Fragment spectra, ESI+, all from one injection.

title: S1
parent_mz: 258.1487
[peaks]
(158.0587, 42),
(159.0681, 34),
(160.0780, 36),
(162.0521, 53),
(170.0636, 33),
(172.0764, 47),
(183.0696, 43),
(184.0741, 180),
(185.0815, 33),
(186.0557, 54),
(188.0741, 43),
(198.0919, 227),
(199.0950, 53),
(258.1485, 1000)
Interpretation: No confident formula. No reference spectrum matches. Retention time: 4.7 min.

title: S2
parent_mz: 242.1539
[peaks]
(130.0627, 25),
(158.0642, 17),
(159.0684, 257) = C10H9NO+•,
(160.0715, 50),
(161.0836, 18),
(172.0834, 33),
(173.0786, 30),
(177.9951, 17),
(183.0711, 26),
(184.0745, 52),
(185.0810, 25),
(186.0893, 22),
(198.0904, 32) = C13H12NO+ loss of C3H8,
(242.1548, 1000) = precursor
Interpretation: The ion is C16H20NO+. This scan alone may not settle the call. Estimated probability 0.98. Retention time: 4.7 min.

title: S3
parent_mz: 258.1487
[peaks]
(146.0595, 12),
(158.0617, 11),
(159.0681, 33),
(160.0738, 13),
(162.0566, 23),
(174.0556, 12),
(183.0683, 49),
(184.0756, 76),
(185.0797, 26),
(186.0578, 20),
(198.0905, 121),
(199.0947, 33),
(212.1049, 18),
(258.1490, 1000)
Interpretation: Formula candidates: C16H20NO2+ 0.86. The first would be C16H19NO2 as [M+H]+. If C16H20NO2+: peaks explained: 198.0905 C13H12NO+, 184.0756 C12H10NO+, 174.0556 C10H8NO2+, 146.0595 C9H8NO+. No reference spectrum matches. Retention time: 4.7 min.

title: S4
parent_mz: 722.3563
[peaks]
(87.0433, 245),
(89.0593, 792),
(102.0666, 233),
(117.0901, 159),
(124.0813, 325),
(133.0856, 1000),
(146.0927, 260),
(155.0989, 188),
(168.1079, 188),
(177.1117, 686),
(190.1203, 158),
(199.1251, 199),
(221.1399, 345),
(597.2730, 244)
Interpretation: Small ions: 89.0593 C4H9O2+, 87.0433 C4H7O2+. Possible markers: 89.0593 (polyethylene glycol unit). No confident formula. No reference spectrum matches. Retention time: 4.8 min.

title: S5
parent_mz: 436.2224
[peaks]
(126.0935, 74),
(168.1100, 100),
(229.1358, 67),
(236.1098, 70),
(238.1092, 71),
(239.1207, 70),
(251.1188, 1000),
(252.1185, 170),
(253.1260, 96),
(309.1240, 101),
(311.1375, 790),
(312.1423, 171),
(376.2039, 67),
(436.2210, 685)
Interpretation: Best ion formula, uncertain: C25H30N3O4+. Retention time: 4.8 min.

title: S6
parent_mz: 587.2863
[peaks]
(80.0542, 230),
(87.0432, 185) = C4H7O2+,
(89.0592, 770),
(102.0672, 429),
(124.0807, 446),
(133.0858, 1000),
(146.0935, 283),
(155.0993, 230),
(168.1075, 195),
(177.1122, 611),
(199.1256, 186),
(221.1389, 210),
(243.1513, 85),
(587.2867, 116) = precursor
Interpretation: Best ion formula, uncertain: C33H39N4O6+. This scan alone may not settle the call. Estimated probability 0.90. Retention time: 4.8 min.
Structure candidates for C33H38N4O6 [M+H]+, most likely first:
  11% CC=C1C(=Cc2[nH]c(C=c3[nH]c(=CC4=NC(=O)C(CC)=C4C)c(C)c3CCC(=O)O)c(CCC(=O)O)c2C)N=C(O)C1C
  4% C=Cc1c(CC2=NC(=O)C(CCC(=O)O)=C2C)[nH]c(Cc2[nH]c(CC3=NC(=O)C(CCC(=O)O)=C3C)c(C)c2CC)c1C
  4% C=CC1=C(C)C(=Cc2[nH]c(Cc3[nH]c(C=C4NC(=O)C(C=C)=C4C)c(C)c3CCC(O)O)c(CCC(=O)O)c2C)NC1=O
  81% not listed

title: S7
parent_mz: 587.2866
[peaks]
(80.0543, 265),
(87.0436, 153) = C4H7O2+,
(89.0593, 831),
(102.0676, 417),
(124.0809, 505),
(133.0859, 1000),
(146.0936, 388),
(155.0996, 250),
(168.1073, 166),
(177.1123, 602),
(199.1256, 149),
(221.1389, 224),
(299.1400, 164) = C17H19N2O3+,
(587.2850, 203) = precursor
Interpretation: The ion is C33H39N4O6+. This scan alone may not settle the call. Estimated probability 0.90. Retention time: 4.8 min.
Structure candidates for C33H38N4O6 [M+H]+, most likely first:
  11% CC=C1C(=Cc2[nH]c(C=c3[nH]c(=CC4=NC(=O)C(CC)=C4C)c(C)c3CCC(=O)O)c(CCC(=O)O)c2C)N=C(O)C1C
  4% C=Cc1c(CC2=NC(=O)C(CCC(=O)O)=C2C)[nH]c(Cc2[nH]c(CC3=NC(=O)C(CCC(=O)O)=C3C)c(C)c2CC)c1C
  4% C=CC1=C(C)C(=Cc2[nH]c(Cc3[nH]c(C=C4NC(=O)C(C=C)=C4C)c(C)c3CCC(O)O)c(CCC(=O)O)c2C)NC1=O
  81% not listed

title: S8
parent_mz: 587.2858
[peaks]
(80.0542, 306),
(87.0434, 175) = C4H7O2+,
(89.0593, 853),
(102.0677, 418),
(124.0804, 525),
(133.0855, 1000),
(146.0937, 332),
(155.0990, 252),
(168.1073, 171),
(177.1124, 708),
(199.1255, 186),
(221.1408, 277),
(299.1390, 293) = C17H19N2O3+,
(587.2875, 392) = precursor
Interpretation: Best ion formula, uncertain: C33H39N4O6+. Class: Tetrapyrroles and derivatives. This scan alone may not settle the call. Estimated probability 0.81. Retention time: 4.8 min.
Structure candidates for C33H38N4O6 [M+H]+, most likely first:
  15% CC=C1C(=Cc2[nH]c(C=c3[nH]c(=CC4=NC(=O)C(CC)=C4C)c(C)c3CCC(=O)O)c(CCC(=O)O)c2C)N=C(O)C1C
  3% C=Cc1c(CC2=NC(=O)C(CCC(=O)O)=C2C)[nH]c(Cc2[nH]c(CC3=NC(=O)C(CCC(=O)O)=C3C)c(C)c2CC)c1C
  82% not listed

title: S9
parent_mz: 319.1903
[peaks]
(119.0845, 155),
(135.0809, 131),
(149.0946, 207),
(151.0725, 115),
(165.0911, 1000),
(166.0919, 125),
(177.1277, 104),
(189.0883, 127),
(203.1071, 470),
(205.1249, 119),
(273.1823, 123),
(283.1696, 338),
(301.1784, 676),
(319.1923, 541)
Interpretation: Losses from the precursor: H2O to 301.1784, 2 H2O to 283.1696. Formula candidates: C19H27O4+ 0.96. The first would be C19H26O4 as [M+H]+. If C19H27O4+: peaks explained: 301.1784 C19H25O3+, 283.1696 C19H23O2+, 203.1071 C13H15O2+, 177.1277 C12H17O+, 165.0911 C10H13O2+, 135.0809 C9H11O+, 119.0845 C9H11+. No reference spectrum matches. Retention time: 4.8 min.

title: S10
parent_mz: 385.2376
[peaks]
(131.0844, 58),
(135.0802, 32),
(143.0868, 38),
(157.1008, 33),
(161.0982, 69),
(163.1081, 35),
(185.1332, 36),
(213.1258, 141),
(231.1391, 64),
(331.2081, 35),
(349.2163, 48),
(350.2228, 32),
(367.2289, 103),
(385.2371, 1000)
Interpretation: Best ion formula, uncertain: C24H33O4+. Retention time: 4.8 min.

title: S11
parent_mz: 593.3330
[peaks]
(80.0541, 105),
(89.0593, 344),
(102.0674, 153),
(124.0794, 243),
(133.0857, 351),
(146.0938, 147),
(177.1124, 218),
(180.1022, 1000) = C10H14NO2+,
(181.1047, 105),
(303.1708, 840) = C17H23N2O3+,
(304.1733, 161),
(343.1652, 162) = C19H23N2O4+,
(468.2474, 148) = C26H34N3O5+,
(593.3337, 199) = precursor
Interpretation: [M+H]+ of C33H44N4O6; best candidate, uncertain: Urobilinogen, CCC1=C(C)C(Cc2[nH]c(Cc3[nH]c(CC4NC(=O)C(C)=C4CC)c(C)c3CCC(=O)O)c(CCC(=O)O)c2C)NC1=O. Class: Tetrapyrroles and derivatives. Estimated probability 0.58. Retention time: 4.9 min.
Structure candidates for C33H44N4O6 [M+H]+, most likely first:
  58% Urobilinogen, CCC1=C(C)C(Cc2[nH]c(Cc3[nH]c(CC4NC(=O)C(C)=C4CC)c(C)c3CCC(=O)O)c(CCC(=O)O)c2C)NC1=O
  8% CCC1=C(C)C(Cc2[nH]c(Cc3[nH]c(CC4NC(=O)C(CC)=C4C)c(C)c3CCC(=O)O)c(CCC(=O)O)c2C)NC1=O
  34% not listed

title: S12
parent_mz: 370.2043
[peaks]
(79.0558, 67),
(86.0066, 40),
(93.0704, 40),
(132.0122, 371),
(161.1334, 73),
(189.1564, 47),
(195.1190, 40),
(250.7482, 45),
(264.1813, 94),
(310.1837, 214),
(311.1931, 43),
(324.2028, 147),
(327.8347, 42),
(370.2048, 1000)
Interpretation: Best ion formula, uncertain: C19H32NO4S+. This scan alone may not settle the call. Retention time: 4.9 min.

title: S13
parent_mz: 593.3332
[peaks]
(89.0594, 167),
(102.0674, 96),
(124.0788, 137),
(133.0860, 191),
(146.0937, 88),
(177.1119, 127),
(180.1019, 703) = C10H14NO2+,
(181.1051, 88),
(303.1705, 1000) = C17H23N2O3+,
(304.1739, 191),
(343.1653, 104) = C19H23N2O4+,
(344.1726, 74),
(468.2494, 162) = C26H34N3O5+,
(593.3336, 250) = precursor
Interpretation: [M+H]+ of C33H44N4O6; best candidate, uncertain: Urobilinogen, CCC1=C(C)C(Cc2[nH]c(Cc3[nH]c(CC4NC(=O)C(C)=C4CC)c(C)c3CCC(=O)O)c(CCC(=O)O)c2C)NC1=O. Class: Tetrapyrroles and derivatives. Estimated probability 0.58. Retention time: 4.9 min.
Structure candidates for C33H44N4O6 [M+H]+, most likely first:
  58% Urobilinogen, CCC1=C(C)C(Cc2[nH]c(Cc3[nH]c(CC4NC(=O)C(C)=C4CC)c(C)c3CCC(=O)O)c(CCC(=O)O)c2C)NC1=O
  8% CCC1=C(C)C(Cc2[nH]c(Cc3[nH]c(CC4NC(=O)C(CC)=C4C)c(C)c3CCC(=O)O)c(CCC(=O)O)c2C)NC1=O
  34% not listed

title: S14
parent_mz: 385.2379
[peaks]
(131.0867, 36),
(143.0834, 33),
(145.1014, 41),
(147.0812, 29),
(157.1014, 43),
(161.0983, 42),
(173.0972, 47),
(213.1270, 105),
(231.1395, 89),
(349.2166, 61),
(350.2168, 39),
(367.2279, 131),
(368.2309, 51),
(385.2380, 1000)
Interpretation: The ion is C24H33O4+. Retention time: 4.9 min.

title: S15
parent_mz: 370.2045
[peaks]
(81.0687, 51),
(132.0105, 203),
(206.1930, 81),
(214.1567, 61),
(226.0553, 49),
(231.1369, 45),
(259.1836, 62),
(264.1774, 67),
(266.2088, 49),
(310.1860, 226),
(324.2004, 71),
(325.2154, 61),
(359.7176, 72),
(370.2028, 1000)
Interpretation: Best ion formula, uncertain: C19H32NO4S+. This scan alone may not settle the call. Retention time: 4.9 min.

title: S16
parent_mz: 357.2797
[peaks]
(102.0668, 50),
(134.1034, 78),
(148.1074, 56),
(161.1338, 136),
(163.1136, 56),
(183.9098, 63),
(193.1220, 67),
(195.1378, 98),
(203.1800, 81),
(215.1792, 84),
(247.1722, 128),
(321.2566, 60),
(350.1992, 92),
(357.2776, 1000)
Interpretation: The ion is C24H37O2+. This scan alone may not settle the call. Retention time: 4.9 min.

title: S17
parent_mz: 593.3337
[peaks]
(89.0593, 167),
(102.0675, 77),
(124.0786, 139),
(133.0858, 190),
(146.0939, 85),
(177.1119, 117),
(180.1021, 961) = C10H14NO2+,
(181.1053, 104),
(303.1706, 1000) = C17H23N2O3+,
(304.1732, 189),
(305.1854, 112) = C17H25N2O3+,
(343.1662, 81) = C19H23N2O4+,
(468.2497, 102) = C26H34N3O5+,
(593.3329, 182) = precursor
Interpretation: [M+H]+ of C33H44N4O6; best candidate, uncertain: Urobilinogen, CCC1=C(C)C(Cc2[nH]c(Cc3[nH]c(CC4NC(=O)C(C)=C4CC)c(C)c3CCC(=O)O)c(CCC(=O)O)c2C)NC1=O. Class: Tetrapyrroles and derivatives. Estimated probability 0.58. Retention time: 4.9 min.
Structure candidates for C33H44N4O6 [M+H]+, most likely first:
  58% Urobilinogen, CCC1=C(C)C(Cc2[nH]c(Cc3[nH]c(CC4NC(=O)C(C)=C4CC)c(C)c3CCC(=O)O)c(CCC(=O)O)c2C)NC1=O
  8% CCC1=C(C)C(Cc2[nH]c(Cc3[nH]c(CC4NC(=O)C(CC)=C4C)c(C)c3CCC(=O)O)c(CCC(=O)O)c2C)NC1=O
  34% not listed

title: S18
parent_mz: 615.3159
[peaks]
(80.0545, 261),
(87.0432, 197) = C4H7O2+,
(89.0593, 1000),
(102.0676, 419),
(124.0809, 625),
(133.0857, 951),
(146.0937, 311) = C8H13NNa+,
(155.0993, 253),
(166.0888, 105),
(168.1072, 231),
(177.1126, 670),
(199.1253, 169),
(221.1392, 222),
(615.3129, 122)
Interpretation: Ion C33H44N4NaO6+, likely [M+Na]+ of C33H44N4O6; structure open. Estimated probability 0.85. Retention time: 4.9 min.
Structure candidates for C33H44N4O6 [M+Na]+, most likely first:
  53% Urobilinogen, CCC1=C(C)C(Cc2[nH]c(Cc3[nH]c(CC4NC(=O)C(C)=C4CC)c(C)c3CCC(=O)O)c(CCC(=O)O)c2C)NC1=O
  10% CCC1=C(C)C(Cc2[nH]c(Cc3[nH]c(CC4NC(=O)C(CC)=C4C)c(C)c3CCC(=O)O)c(CCC(=O)O)c2C)NC1=O
  37% not listed

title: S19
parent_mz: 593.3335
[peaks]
(89.0592, 105),
(102.0675, 67),
(124.0788, 94),
(133.0856, 138),
(177.1126, 91),
(180.1021, 884) = C10H14NO2+,
(181.1052, 106),
(303.1706, 1000) = C17H23N2O3+,
(304.1737, 168),
(305.1853, 122) = C17H25N2O3+,
(343.1660, 67) = C19H23N2O4+,
(468.2500, 92) = C26H34N3O5+,
(470.2663, 55),
(593.3333, 152) = precursor
Interpretation: [M+H]+ of C33H44N4O6; best candidate, uncertain: Urobilinogen, CCC1=C(C)C(Cc2[nH]c(Cc3[nH]c(CC4NC(=O)C(C)=C4CC)c(C)c3CCC(=O)O)c(CCC(=O)O)c2C)NC1=O. Class: Tetrapyrroles and derivatives. Estimated probability 0.58. Retention time: 4.9 min.
Structure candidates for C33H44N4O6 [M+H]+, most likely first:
  58% Urobilinogen, CCC1=C(C)C(Cc2[nH]c(Cc3[nH]c(CC4NC(=O)C(C)=C4CC)c(C)c3CCC(=O)O)c(CCC(=O)O)c2C)NC1=O
  8% CCC1=C(C)C(Cc2[nH]c(Cc3[nH]c(CC4NC(=O)C(CC)=C4C)c(C)c3CCC(=O)O)c(CCC(=O)O)c2C)NC1=O
  34% not listed

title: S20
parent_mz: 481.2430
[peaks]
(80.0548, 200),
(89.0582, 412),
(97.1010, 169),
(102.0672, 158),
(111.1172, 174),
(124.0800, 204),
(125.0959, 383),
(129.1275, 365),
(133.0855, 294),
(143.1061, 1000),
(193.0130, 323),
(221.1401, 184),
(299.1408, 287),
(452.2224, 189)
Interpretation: Small ions: 129.1275 C8H17O+, 125.0959 C8H13O+, 111.1172 C8H15+, 97.1010 C7H13+. No confident formula. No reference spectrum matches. Retention time: 4.9 min.

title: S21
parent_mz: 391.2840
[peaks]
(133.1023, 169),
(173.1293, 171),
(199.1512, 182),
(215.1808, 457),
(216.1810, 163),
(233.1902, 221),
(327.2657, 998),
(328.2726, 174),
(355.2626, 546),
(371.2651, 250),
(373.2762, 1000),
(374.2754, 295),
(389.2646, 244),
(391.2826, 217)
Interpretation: The ion is C24H39O4+. This scan alone may not settle the call. Retention time: 4.9 min.

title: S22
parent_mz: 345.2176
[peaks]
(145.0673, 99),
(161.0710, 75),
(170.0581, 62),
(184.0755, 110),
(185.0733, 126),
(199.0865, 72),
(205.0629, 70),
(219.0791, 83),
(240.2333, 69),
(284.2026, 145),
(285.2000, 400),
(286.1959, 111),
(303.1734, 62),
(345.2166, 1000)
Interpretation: The ion is C20H29N2O3+. This scan alone may not settle the call. Retention time: 5.0 min.

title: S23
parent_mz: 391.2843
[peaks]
(133.0992, 111),
(199.1493, 108),
(201.1651, 153),
(215.1790, 352) = C16H23+,
(309.2555, 105),
(327.2669, 630) = C23H35O+ loss of CH2O2 + H2O,
(328.2736, 194),
(337.2475, 217),
(355.2624, 678) = C24H35O2+ loss of 2 H2O,
(356.2670, 110),
(373.2718, 1000) = C24H37O3+ loss of H2O,
(374.2759, 146),
(389.2657, 146),
(391.2813, 164) = precursor
Interpretation: The ion is C24H39O4+. This scan alone may not settle the call. Estimated probability 0.97. Retention time: 5.0 min.

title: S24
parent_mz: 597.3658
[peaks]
(80.0544, 185),
(87.0434, 123) = C4H7O2+,
(89.0594, 537),
(102.0674, 282),
(124.0808, 439),
(133.0857, 639),
(146.0941, 270),
(155.0983, 167),
(168.1069, 160),
(177.1123, 354),
(180.1020, 1000) = C10H14NO2+,
(303.1704, 329) = C17H23N2O3+,
(304.1722, 116),
(305.1863, 455) = C17H25N2O3+
Interpretation: Likely Stercobilinogen, CCC1C(=O)NC(Cc2[nH]c(Cc3[nH]c(CC4NC(=O)C(C)C4CC)c(C)c3CCC(=O)O)c(CCC(=O)O)c2C)C1C (C33H48N4O6, [M+H]+). Estimated probability 0.71. Retention time: 5.0 min.
Structure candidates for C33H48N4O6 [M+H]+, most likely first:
  71% Stercobilinogen, CCC1C(=O)NC(Cc2[nH]c(Cc3[nH]c(CC4NC(=O)C(C)C4CC)c(C)c3CCC(=O)O)c(CCC(=O)O)c2C)C1C
  29% not listed

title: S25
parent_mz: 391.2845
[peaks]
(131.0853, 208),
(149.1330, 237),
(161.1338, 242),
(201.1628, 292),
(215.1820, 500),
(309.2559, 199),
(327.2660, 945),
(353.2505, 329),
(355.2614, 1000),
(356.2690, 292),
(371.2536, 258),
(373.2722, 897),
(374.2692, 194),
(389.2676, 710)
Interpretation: Tentatively 12-Ketolithocholic acid, CC(CCC(=O)O)C1CCC2C3CCC4CC(O)CCC4(C)C3CC(=O)C12C or a related isomer (C24H38O4, [M+H]+). Retention time: 5.0 min.

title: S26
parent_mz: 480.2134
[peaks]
(80.0539, 305),
(89.0598, 577),
(102.0673, 470),
(104.0701, 501) = C4H10NO2+,
(124.0820, 575),
(133.0853, 839),
(155.1015, 265),
(177.1132, 386),
(299.1407, 503) = C20H17N3+•,
(452.2146, 438),
(462.2031, 344) = C26H28N3O5+ loss of H2O,
(478.3203, 303),
(478.3538, 467),
(480.2139, 1000) = precursor
Interpretation: Best ion formula, uncertain: C26H30N3O6+. This scan alone may not settle the call. Estimated probability 0.69. Retention time: 5.0 min.

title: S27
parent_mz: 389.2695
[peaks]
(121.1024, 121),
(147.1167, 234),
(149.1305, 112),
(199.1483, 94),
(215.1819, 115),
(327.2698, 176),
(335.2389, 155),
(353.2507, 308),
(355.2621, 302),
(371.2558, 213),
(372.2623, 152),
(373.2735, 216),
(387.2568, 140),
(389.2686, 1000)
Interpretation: The ion is C24H37O4+. Retention time: 5.0 min.

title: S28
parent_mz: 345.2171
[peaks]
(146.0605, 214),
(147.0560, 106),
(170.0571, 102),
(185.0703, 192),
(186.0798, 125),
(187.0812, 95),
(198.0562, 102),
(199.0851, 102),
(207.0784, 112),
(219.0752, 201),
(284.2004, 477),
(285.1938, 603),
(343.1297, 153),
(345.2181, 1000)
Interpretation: The ion is C20H29N2O3+. This scan alone may not settle the call. Retention time: 5.0 min.

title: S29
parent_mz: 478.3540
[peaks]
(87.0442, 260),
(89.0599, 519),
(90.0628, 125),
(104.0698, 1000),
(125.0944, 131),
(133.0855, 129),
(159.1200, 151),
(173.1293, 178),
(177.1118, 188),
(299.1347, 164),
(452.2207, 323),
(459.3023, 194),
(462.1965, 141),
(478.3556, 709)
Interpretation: Small ions: 89.0599 C4H9O2+, 87.0442 C4H7O2+. Possible markers: 89.0599 (polyethylene glycol unit). No confident formula. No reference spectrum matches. Retention time: 5.0 min.

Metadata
Organism or sample type: Homo sapiens
Mass spectrometer: maXis impact HD
Sample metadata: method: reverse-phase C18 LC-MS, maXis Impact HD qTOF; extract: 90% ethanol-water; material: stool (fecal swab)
Study: American Gut Phase 1 - Metabolomics
Tags: human, stool, fecal, metabolome
Accession: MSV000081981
